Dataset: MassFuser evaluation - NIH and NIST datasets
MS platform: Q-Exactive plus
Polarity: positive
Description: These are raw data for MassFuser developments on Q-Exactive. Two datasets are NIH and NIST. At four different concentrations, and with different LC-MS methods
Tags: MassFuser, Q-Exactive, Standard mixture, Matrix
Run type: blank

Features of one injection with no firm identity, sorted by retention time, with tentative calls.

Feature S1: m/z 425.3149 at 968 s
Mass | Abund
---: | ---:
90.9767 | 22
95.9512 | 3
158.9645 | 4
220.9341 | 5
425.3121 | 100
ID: Composition C25H42N2NaO2+; not identified further. This ion alone may not settle the call.

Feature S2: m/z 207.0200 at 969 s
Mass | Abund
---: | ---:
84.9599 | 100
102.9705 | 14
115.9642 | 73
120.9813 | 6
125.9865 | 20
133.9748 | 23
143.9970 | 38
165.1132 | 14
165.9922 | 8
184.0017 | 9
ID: Reads as inorganic or metal-containing ion.

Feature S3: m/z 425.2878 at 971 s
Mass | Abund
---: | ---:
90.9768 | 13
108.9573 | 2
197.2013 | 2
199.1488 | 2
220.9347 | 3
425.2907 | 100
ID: Composition C22H42NaO6+; not identified further. This ion alone may not settle the call.

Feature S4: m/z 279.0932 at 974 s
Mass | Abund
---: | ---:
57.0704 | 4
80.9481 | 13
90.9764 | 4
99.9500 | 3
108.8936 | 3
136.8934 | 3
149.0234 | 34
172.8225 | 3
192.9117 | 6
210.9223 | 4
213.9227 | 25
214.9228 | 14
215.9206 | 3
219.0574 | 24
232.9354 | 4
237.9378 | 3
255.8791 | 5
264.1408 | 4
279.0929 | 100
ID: Ion formula probably C18H16OP+. Much of the strong signal is not assigned to this ion.

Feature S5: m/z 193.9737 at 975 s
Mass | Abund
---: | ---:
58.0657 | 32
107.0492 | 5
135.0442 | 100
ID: Reads as inorganic or metal-containing ion. A better scan would help confirm this.

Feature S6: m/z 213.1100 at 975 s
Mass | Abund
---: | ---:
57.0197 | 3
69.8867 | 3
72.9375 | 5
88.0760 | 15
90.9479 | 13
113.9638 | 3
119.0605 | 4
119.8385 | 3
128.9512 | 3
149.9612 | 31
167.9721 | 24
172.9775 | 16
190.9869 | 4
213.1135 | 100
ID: Reads as inorganic or metal-containing ion.

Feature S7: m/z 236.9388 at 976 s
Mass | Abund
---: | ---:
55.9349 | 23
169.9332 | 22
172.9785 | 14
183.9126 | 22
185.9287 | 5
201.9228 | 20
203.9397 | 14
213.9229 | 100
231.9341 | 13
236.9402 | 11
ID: Reads as inorganic or metal-containing ion.

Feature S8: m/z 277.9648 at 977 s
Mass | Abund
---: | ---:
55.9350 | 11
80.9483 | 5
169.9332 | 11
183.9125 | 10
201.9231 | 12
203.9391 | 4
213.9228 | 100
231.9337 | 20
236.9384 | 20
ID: Reads as inorganic or metal-containing ion.

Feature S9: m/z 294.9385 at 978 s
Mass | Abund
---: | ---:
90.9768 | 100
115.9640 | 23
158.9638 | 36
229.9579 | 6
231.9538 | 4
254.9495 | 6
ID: Reads as inorganic or metal-containing ion.

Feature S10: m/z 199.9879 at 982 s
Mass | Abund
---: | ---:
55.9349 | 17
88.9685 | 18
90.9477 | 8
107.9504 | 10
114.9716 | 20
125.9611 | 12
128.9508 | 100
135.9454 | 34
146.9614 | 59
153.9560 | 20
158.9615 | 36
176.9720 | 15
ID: Reads as inorganic or metal-containing ion.

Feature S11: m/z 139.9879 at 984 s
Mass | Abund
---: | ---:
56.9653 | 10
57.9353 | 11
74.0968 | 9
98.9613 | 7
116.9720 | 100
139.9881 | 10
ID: Reads as inorganic or metal-containing ion.

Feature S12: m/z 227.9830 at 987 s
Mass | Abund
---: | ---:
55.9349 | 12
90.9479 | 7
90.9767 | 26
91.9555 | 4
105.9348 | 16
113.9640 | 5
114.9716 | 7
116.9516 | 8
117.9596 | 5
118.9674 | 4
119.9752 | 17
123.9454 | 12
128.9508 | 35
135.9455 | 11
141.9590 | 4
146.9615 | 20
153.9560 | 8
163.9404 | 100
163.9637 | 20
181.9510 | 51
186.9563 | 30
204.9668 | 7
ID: Reads as inorganic or metal-containing ion.

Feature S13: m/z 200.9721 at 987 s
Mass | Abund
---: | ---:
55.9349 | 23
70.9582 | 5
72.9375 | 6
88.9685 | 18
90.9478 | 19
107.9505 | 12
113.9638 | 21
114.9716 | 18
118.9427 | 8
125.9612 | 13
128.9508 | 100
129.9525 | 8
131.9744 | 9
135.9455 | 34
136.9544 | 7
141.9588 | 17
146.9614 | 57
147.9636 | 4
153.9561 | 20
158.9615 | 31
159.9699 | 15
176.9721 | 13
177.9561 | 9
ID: Reads as inorganic or metal-containing ion.

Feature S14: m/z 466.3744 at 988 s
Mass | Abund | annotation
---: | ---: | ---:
57.0704 | 21 | C4H9+
71.0859 | 38 | C5H11+
73.0288 | 52 | C3H5O2+
85.1014 | 22 | C6H13+
89.0598 | 100 | 
100.9048 | 4 | 
101.9453 | 4 | 
133.0860 | 62 | 
144.9287 | 5 | 
177.1118 | 8 | 
239.1492 | 59 | C10H23O6+
421.3524 | 7 | C23H49O6+ (CH3NO lost)
ID: Ion C24H52NO7+, likely [M+NH4]+ of C24H48O7; structure open. A better scan would help confirm this.
Chance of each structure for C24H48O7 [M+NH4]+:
- 6% CCCCCCCCCCCCCC(=O)OCCOCCOCCOCCOCCO
- 5% CCCCCCCCCCCCCOCCOCCOCCOCCOCCOC=O (in silico)
- 3% CCCCCCCCCCCCOCCOCCOCCOCCOCCOC(C)=O
- 86% not listed

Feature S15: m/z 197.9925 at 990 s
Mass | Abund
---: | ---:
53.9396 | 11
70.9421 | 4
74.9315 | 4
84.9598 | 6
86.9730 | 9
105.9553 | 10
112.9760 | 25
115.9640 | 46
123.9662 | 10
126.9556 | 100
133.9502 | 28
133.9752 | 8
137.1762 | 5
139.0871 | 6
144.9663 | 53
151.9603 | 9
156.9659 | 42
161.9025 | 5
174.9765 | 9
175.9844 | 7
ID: Reads as inorganic or metal-containing ion.
